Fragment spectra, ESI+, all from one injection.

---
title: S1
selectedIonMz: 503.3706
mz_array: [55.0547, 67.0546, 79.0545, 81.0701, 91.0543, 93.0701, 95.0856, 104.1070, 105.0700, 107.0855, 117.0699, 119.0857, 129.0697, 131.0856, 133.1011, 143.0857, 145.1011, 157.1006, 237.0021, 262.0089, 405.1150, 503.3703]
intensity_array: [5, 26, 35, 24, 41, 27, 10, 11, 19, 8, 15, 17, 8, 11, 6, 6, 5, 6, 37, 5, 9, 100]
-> Small ions: 145.1011 C11H13+, 143.0857 C11H11+, 133.1011 C10H13+, 131.0856 C10H11+, 129.0697 C10H9+, 119.0857 C9H11+, 117.0699 C9H9+, 107.0855 C8H11+, 105.0700 C8H9+, 104.1070 C5H14NO+, 95.0856 C7H11+, 93.0701 C7H9+, 91.0543 C7H7+, 81.0701 C6H9+, 79.0545 C6H7+, 67.0546 C5H7+, 55.0547 C4H7+. Often a marker: 104.1070 (choline), 91.0543 (benzyl or tropylium); isomers are possible. It comes off at 358 s.

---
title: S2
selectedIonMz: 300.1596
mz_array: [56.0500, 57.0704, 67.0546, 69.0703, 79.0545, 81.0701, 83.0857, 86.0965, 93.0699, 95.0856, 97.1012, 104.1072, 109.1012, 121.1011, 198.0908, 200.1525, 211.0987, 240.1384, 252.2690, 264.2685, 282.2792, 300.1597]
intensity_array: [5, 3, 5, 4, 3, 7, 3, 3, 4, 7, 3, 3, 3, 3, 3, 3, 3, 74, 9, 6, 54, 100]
assignment: ["C3H6N+", "C4H9+", "C5H7+", "C5H9+", null, "C6H9+", "C6H11+", null, "C7H9+", "C7H11+", null, null, null, "C9H13+", "C13H12NO+", null, null, "C16H18NO+ (C2H4O2 lost)", null, null, null, "C18H22NO3+ precursor"]
-> Best ion formula, uncertain: C18H22NO3+. It comes off at 360 s.

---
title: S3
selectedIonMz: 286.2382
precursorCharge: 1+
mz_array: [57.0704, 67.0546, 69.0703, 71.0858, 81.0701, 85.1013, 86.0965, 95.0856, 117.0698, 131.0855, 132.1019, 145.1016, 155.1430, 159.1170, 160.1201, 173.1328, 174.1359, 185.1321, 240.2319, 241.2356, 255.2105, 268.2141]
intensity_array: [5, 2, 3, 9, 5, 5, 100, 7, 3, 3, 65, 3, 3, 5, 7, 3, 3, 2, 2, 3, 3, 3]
assignment: ["C4H9+", null, null, "C5H11+", "C6H9+", "C6H13+", "C5H12N+", "C7H11+", null, null, "C6H14NO2+", null, null, null, null, null, null, null, null, null, null, null]
-> [M+H]+ of C16H31NO3; a weak lead is 2-(decanoylamino)hexanoic acid, CCCCCCCCCC(=O)NC(CCCC)C(=O)O or something close to it. Class: Carboxylic acids and derivatives. It comes off at 367 s.
Possible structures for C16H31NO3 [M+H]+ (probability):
0.30 Leu-C10:0, CCCCCCCCCC(=O)NC(CC(C)C)C(=O)O
0.04 2-(decanoylamino)hexanoic acid, CCCCCCCCCC(=O)NC(CCCC)C(=O)O
0.03 2-(decanoylamino)-3-methylpentanoic acid, CCCCCCCCCC(=O)NC(C(=O)O)C(C)CC (in silico)
0.63 other

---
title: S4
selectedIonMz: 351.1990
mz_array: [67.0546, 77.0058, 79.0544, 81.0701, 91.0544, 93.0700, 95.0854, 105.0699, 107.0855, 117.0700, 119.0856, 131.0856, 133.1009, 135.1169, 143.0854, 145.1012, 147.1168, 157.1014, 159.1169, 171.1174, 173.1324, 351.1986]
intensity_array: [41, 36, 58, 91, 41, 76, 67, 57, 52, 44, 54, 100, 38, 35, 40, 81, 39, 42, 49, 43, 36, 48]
assignment: ["C5H7+", "C2H5OS+", "C6H7+", "C6H9+", "C7H7+", "C7H9+", "C7H11+", "C8H9+", "C8H11+", "C9H9+", "C9H11+", "C10H11+", "C10H13+", "C10H15+", "C11H11+", "C11H13+", "C11H15+", "C12H13+", "C12H15+", "C13H15+", "C13H17+", "C20H31O3S+ precursor"]
-> Best ion formula, uncertain: C20H31O3S+. It comes off at 374 s.

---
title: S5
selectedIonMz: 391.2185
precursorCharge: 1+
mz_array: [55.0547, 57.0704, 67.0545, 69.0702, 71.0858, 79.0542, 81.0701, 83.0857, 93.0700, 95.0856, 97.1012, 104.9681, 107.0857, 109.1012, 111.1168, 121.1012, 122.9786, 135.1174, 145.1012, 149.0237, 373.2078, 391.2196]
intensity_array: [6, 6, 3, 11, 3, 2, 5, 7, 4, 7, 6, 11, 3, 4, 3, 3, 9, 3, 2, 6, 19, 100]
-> Neutral losses: H2O to 373.2078. Small ions: 145.1012 C11H13+, 121.1012 C9H13+, 111.1168 C8H15+, 109.1012 C8H13+, 107.0857 C8H11+, 97.1012 C7H13+, 95.0856 C7H11+, 93.0700 C7H9+, 83.0857 C6H11+, 81.0701 C6H9+, 79.0542 C6H7+, 71.0858 C5H11+, 69.0702 C5H9+, 67.0545 C5H7+, 55.0547 C4H7+. It comes off at 375 s.

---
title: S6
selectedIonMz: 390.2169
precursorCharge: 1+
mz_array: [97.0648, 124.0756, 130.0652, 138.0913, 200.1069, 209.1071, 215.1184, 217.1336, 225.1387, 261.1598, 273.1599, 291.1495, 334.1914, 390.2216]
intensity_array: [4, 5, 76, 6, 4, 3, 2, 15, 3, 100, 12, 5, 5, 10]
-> Small ions: 138.0913 C8H12NO+, 130.0652 C9H8N+. Often a marker: 130.0652 (indole methylene); isomers are possible. It comes off at 378 s.

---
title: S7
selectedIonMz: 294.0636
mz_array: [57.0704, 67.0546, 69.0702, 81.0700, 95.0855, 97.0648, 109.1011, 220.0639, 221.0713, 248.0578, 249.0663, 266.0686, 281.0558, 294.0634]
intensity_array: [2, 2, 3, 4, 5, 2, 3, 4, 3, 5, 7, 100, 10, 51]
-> Neutral losses: CO to 266.0686. Ranked ion formulas (unconfirmed): C10H16NO7S+, score 0.54. If right, neutral C10H15NO7S, [M+H]+. Under C10H16NO7S+: main product ions: 266.0686 C9H16NO6S+, 220.0639 C8H14NO4S+, 95.0855 C7H11+, 81.0700 C6H9+. It comes off at 380 s.

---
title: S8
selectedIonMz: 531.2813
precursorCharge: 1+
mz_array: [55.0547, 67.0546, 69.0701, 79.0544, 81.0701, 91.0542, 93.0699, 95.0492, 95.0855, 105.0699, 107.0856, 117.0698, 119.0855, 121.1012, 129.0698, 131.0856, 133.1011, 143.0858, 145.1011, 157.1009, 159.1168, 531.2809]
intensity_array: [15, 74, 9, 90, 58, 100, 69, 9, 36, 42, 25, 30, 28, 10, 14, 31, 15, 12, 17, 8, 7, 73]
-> Small ions: 159.1168 C12H15+, 157.1009 C12H13+, 145.1011 C11H13+, 143.0858 C11H11+, 133.1011 C10H13+, 131.0856 C10H11+, 129.0698 C10H9+, 121.1012 C9H13+, 119.0855 C9H11+, 117.0698 C9H9+, 107.0856 C8H11+, 105.0699 C8H9+, 95.0855 C7H11+, 95.0492 C6H7O+, 93.0699 C7H9+, 91.0542 C7H7+, 81.0701 C6H9+, 79.0544 C6H7+, 69.0701 C5H9+, 67.0546 C5H7+, 55.0547 C4H7+. Often a marker: 91.0542 (benzyl or tropylium); isomers are possible. Ranked ion formulas (unconfirmed): C26H43O11+, score 0.36; C27H47O6S2+, score 0.11. It comes off at 385 s.

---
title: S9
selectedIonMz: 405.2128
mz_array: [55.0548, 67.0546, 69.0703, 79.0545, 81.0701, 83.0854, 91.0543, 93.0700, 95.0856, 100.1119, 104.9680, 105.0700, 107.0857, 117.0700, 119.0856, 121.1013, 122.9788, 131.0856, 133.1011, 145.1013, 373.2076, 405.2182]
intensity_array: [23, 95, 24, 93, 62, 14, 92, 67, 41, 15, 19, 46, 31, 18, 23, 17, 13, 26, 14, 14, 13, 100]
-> Small ions: 145.1013 C11H13+, 133.1011 C10H13+, 131.0856 C10H11+, 121.1013 C9H13+, 119.0856 C9H11+, 117.0700 C9H9+, 107.0857 C8H11+, 105.0700 C8H9+, 100.1119 C6H14N+, 95.0856 C7H11+, 93.0700 C7H9+, 91.0543 C7H7+, 83.0854 C6H11+, 81.0701 C6H9+, 79.0545 C6H7+, 69.0703 C5H9+, 67.0546 C5H7+. Often a marker: 91.0543 (benzyl or tropylium); isomers are possible. It comes off at 391 s.

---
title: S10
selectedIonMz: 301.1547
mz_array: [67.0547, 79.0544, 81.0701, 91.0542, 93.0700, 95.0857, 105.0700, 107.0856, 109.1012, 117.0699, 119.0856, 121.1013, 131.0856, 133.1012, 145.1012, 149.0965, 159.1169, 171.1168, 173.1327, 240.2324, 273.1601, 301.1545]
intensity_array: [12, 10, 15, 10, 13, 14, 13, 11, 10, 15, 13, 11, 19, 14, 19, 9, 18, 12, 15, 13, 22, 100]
assignment: ["C5H7+", "C6H7+", "C6H9+", "C7H7+", "C7H9+", "C7H11+", "C8H9+", "C8H11+", "C8H13+", "C9H9+", "C9H11+", "C9H13+", "C10H11+", "C10H13+", "C11H13+", "C10H13O+", "C12H15+", "C13H15+", "C13H17+", null, "C16H21N2O2+ (CO lost)", "C17H21N2O3+ precursor"]
-> Best ion formula, uncertain: C17H21N2O3+. This spectrum alone may not be enough to confirm it. It comes off at 398 s.

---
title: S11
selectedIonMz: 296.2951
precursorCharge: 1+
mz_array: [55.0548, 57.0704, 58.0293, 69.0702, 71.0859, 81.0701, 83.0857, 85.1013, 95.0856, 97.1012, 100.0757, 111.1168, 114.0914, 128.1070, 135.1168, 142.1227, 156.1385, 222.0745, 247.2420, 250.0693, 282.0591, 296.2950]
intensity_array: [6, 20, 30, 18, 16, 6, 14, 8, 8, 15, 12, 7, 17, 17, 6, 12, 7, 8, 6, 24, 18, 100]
assignment: ["C4H7+", "C4H9+", "C2H4NO+", "C5H9+", "C5H11+", "C6H9+", "C6H11+", "C6H13+", "C7H11+", "C7H13+", "C5H10NO+", "C8H15+", "C6H12NO+", "C7H14NO+", "C10H15+", "C8H16NO+", "C9H18NO+", null, "C18H31+ (CH7NO lost)", null, null, "C19H38NO+ precursor"]
-> Best ion formula, uncertain: C19H38NO+. This spectrum alone may not be enough to confirm it. It comes off at 398 s.

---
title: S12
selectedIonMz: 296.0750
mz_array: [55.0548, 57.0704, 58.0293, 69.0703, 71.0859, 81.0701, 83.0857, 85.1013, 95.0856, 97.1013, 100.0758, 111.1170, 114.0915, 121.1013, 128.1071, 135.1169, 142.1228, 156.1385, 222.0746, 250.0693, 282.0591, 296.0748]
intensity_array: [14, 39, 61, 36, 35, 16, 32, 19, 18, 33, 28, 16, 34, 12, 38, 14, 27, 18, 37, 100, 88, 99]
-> The ion is C16H11N2O4+. What was isolated is the M+1 isotope of that ion. It comes off at 399 s.

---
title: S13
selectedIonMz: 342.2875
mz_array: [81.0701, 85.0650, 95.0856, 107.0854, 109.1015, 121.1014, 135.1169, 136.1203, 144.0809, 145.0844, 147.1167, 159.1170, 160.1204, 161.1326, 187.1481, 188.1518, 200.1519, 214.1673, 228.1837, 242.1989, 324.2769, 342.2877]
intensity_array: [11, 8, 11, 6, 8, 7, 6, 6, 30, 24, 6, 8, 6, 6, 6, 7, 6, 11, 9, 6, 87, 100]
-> The ion is C24H37O+. What was isolated is the M+1 isotope of that ion. It comes off at 408 s.

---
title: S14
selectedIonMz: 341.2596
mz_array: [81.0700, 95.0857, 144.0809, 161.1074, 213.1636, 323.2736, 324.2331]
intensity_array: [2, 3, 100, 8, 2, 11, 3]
assignment: [null, null, "C10H10N+", "C10H13N2+", null, null, null]
-> Likely formula C22H32N2O ([M+H]+, ion C22H33N2O+). Class: Indoles and derivatives. It comes off at 410 s.

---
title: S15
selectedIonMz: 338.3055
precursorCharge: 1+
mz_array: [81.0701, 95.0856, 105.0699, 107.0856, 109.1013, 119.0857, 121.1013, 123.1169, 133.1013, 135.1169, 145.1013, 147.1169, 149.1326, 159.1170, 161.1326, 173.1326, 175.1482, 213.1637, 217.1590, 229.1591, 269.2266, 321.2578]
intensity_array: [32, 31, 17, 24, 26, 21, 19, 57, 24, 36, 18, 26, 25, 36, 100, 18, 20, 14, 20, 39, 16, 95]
assignment: ["C6H9+", "C7H11+", "C8H9+", "C8H11+", "C8H13+", "C9H11+", "C9H13+", "C9H15+", "C10H13+", "C10H15+", "C11H13+", "C11H15+", "C11H17+", "C12H15+", "C12H17+", "C13H17+", "C13H19+", null, null, null, null, null]
-> Best ion formula, uncertain: C21H40NO2+. It comes off at 415 s.

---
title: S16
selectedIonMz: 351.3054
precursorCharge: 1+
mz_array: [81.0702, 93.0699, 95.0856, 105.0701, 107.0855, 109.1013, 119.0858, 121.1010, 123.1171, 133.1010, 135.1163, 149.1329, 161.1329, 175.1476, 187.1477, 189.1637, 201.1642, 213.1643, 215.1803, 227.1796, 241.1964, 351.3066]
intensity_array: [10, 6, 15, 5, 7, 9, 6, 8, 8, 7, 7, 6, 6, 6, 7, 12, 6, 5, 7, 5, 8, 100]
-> Small ions: 161.1329 C12H17+, 149.1329 C11H17+, 133.1010 C10H13+, 123.1171 C9H15+, 121.1010 C9H13+, 119.0858 C9H11+, 109.1013 C8H13+, 107.0855 C8H11+, 105.0701 C8H9+, 95.0856 C7H11+, 93.0699 C7H9+, 81.0702 C6H9+. It comes off at 417 s.

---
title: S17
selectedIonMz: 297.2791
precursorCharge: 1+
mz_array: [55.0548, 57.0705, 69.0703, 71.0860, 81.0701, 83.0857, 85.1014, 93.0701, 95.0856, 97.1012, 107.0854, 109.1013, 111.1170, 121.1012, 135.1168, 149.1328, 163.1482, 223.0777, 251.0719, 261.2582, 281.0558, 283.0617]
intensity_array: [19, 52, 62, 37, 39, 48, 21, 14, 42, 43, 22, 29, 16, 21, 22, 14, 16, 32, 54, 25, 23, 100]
assignment: ["C4H7+", "C4H9+", "C5H9+", "C5H11+", "C6H9+", "C6H11+", "C6H13+", "C7H9+", "C7H11+", "C7H13+", "C8H11+", "C8H13+", "C8H15+", "C9H13+", "C10H15+", "C11H17+", "C12H19+", null, null, "C19H33+ (2 H2O lost)", null, null]
-> The ion is C19H37O2+. It comes off at 419 s.

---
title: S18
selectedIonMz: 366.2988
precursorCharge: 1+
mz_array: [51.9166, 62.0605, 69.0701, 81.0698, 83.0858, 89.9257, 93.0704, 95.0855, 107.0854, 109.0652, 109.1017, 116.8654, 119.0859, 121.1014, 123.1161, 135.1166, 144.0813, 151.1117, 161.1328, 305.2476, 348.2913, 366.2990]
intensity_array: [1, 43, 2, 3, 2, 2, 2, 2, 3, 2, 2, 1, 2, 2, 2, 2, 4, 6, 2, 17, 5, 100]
assignment: [null, "C2H8NO+", "C5H9+", "C6H9+", "C6H11+", null, null, "C7H11+", "C8H11+", null, "C8H13+", null, null, null, null, "C10H15+", null, "C10H15O+", null, null, null, "C20H41NNaO3+ precursor"]
-> Likely the lipid Cer 20:0;O2 (C20H41NO3, [M+Na]+). This ion alone may not settle the call. It comes off at 425 s.

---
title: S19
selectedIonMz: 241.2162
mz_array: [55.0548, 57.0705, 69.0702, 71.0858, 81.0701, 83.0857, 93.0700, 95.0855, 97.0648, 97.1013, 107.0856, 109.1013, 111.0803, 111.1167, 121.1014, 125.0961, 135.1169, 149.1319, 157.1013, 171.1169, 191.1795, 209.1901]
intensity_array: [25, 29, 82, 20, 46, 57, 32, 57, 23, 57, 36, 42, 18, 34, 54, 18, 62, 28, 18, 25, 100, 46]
assignment: ["C4H7+", "C4H9+", "C5H9+", "C5H11+", "C6H9+", "C6H11+", "C7H9+", "C7H11+", "C6H9O+", "C7H13+", "C8H11+", "C8H13+", "C7H11O+", "C8H15+", "C9H13+", "C8H13O+", null, null, null, null, "C14H23+ (CH6O2 lost)", "C14H25O+ (CH4O lost)"]
-> Likely formula C15H28O2 ([M+H]+, ion C15H29O2+). Class: Fatty Acyls. It comes off at 430 s.

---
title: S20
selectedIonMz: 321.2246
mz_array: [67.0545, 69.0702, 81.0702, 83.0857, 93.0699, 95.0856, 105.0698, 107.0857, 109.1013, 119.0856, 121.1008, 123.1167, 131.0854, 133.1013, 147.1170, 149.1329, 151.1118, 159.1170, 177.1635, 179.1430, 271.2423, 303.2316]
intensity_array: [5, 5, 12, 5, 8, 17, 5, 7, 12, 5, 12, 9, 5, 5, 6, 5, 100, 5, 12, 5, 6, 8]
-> Ranked ion formulas (unconfirmed): C20H33OS+, score 0.85. Under C20H33OS+: peaks explained: 271.2423 C20H31+, 179.1430 C12H19O+, 177.1635 C13H21+, 159.1170 C12H15+, 151.1118 C10H15O+, 149.1329 C11H17+, 147.1170 C11H15+, 133.1013 C10H13+, 131.0854 C10H11+, 123.1167 C9H15+, 121.1008 C9H13+, 119.0856 C9H11+, 109.1013 C8H13+, 107.0857 C8H11+, 105.0698 C8H9+, 95.0856 C7H11+, 93.0699 C7H9+, 83.0857 C6H11+, 81.0702 C6H9+, 69.0702 C5H9+, 67.0545 C5H7+. It comes off at 441 s.

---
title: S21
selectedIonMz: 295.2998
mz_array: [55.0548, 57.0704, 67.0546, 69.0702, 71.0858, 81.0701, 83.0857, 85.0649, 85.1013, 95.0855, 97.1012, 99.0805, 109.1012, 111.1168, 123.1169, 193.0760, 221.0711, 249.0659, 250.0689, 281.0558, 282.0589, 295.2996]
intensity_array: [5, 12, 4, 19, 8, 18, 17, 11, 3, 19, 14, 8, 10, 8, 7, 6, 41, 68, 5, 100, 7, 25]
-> The ion is C20H39O+. This scan alone may not settle the call. It comes off at 446 s.

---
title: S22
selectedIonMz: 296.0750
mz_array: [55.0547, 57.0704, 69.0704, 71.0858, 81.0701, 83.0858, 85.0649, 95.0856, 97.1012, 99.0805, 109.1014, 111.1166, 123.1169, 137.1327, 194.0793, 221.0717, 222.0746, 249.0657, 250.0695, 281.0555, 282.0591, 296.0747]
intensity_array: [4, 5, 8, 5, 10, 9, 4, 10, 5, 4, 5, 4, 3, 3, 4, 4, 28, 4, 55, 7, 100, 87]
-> The ion is C16H11N2O4+. What was isolated is the M+1 isotope of that ion. It comes off at 448 s.

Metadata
Source given for the study: environmental samples
MS platform: Q Exactive
Sample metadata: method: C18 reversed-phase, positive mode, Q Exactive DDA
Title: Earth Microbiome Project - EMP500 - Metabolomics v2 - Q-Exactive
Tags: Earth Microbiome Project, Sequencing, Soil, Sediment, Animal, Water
